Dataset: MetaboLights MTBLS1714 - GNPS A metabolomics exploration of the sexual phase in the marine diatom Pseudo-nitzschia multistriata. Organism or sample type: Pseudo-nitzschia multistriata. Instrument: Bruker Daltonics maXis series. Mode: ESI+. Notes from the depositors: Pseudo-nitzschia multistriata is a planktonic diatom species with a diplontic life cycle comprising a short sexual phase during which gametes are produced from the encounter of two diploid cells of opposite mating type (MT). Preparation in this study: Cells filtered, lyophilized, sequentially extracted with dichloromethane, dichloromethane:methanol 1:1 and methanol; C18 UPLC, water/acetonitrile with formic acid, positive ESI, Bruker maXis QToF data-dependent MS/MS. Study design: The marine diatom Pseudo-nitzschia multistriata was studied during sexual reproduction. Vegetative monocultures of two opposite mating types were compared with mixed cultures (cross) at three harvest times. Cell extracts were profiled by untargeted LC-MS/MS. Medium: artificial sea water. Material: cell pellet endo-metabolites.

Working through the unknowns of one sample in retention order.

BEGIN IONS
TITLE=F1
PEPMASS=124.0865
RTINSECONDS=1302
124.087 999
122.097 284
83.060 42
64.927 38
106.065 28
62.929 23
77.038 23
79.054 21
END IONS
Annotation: Best ion formula, uncertain: C6H10N3+. This scan alone may not settle the call.

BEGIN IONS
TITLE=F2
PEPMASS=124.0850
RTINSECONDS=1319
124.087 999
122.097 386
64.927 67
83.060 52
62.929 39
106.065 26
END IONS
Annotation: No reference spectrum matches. No formula scored well. Small ions: 83.060 C4H7N2+.

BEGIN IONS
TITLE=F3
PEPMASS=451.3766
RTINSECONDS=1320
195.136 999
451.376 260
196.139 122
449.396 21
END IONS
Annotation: C26H52NaO4+; most likely C26H52O4 as [M+Na]+. No structure assigned.
Peak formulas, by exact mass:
- 195.136: C10H20NaO2+
- 451.376: precursor

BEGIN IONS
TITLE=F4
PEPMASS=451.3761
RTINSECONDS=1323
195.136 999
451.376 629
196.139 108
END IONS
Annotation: Best ion formula, uncertain: C26H52NaO4+.
Peak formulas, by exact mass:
- 195.136: C10H20NaO2+
- 451.376: precursor

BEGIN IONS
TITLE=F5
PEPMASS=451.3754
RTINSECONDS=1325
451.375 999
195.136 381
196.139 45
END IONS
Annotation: C26H52NaO4+; most likely C26H52O4 as [M+Na]+. No structure assigned.
Peak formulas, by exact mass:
- 195.136: C10H20NaO2+
- 451.375: precursor

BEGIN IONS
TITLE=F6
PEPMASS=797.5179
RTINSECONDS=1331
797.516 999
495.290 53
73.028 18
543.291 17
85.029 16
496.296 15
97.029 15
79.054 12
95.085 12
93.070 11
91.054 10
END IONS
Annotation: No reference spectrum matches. No formula scored well. Small ions: 97.029 C5H5O2+, 95.085 C7H11+, 93.070 C7H9+, 91.054 C7H7+, 85.029 C4H5O2+, 79.054 C6H7+, 73.028 C3H5O2+.

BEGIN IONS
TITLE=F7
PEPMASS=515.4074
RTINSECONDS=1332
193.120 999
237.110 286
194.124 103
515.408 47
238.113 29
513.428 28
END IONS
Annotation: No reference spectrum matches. Tentative formulas, best first: C31H56NaO4+, score 0.09.

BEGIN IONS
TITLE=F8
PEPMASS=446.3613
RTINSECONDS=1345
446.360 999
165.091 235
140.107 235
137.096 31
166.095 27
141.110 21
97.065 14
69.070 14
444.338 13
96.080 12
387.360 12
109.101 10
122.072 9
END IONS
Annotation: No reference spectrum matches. No formula scored well. Small ions: 140.107 C8H14NO+, 137.096 C9H13O+, 97.065 C6H9O+, 96.080 C6H10N+, 69.070 C5H9+.

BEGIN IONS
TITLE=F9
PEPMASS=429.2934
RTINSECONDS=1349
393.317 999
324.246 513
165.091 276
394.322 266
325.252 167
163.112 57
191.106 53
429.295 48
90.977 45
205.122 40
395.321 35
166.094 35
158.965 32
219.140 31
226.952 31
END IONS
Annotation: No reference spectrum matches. No formula scored well. Precursor loses HCl to 393.317. Small ions: 163.112 C11H15O+.

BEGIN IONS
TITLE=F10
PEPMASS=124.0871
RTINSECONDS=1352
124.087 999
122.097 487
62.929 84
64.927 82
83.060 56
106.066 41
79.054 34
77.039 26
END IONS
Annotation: Best ion formula, uncertain: C6H10N3+.

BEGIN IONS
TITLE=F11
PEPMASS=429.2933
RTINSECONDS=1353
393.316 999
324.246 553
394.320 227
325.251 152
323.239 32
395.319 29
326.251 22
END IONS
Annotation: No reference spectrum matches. Tentative formulas, best first: C28H42ClO+, score 0.08. Precursor loses HCl to 393.316.

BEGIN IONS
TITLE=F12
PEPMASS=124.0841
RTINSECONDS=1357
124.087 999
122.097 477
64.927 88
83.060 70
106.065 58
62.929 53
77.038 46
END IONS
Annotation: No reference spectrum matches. No formula scored well.

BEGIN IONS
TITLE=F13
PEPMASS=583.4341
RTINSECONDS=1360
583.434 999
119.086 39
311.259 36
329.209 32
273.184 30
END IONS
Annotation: Best ion formula, uncertain: C35H60NaO5+.
Peak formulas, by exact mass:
- 119.086: C9H11+
- 273.184: C18H25O2+
- 311.259: C19H35O3+
- 329.209: C19H30NaO3+
- 583.434: precursor

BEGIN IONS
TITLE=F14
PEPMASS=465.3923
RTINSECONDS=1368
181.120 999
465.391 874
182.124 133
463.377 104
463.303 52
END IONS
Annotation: Best ion formula, uncertain: C27H54NaO4+.
Peak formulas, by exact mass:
- 181.120: C9H18NaO2+
- 465.391: precursor

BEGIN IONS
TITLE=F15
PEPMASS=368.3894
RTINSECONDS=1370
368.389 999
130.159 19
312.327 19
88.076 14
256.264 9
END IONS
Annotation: [M+H]+ of C24H49NO; a weak lead is N-octylhexadecanamide, CCCCCCCCCCCCCCCC(=O)NCCCCCCCC or something close to it.
Peak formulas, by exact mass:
- 88.076: C4H10NO+
- 130.159: C8H20N+
- 256.264: C16H34NO+ loss of C8H16
- 312.327: C20H42NO+ loss of C4H8
- 368.389: precursor
Chance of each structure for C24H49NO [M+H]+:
- N,N-dibutylhexadecanamide, CCCCCCCCCCCCCCCC(=O)N(CCCC)CCCC, p=11%
- N-octylhexadecanamide, CCCCCCCCCCCCCCCC(=O)NCCCCCCCC, p=10%
- something else, p=79%
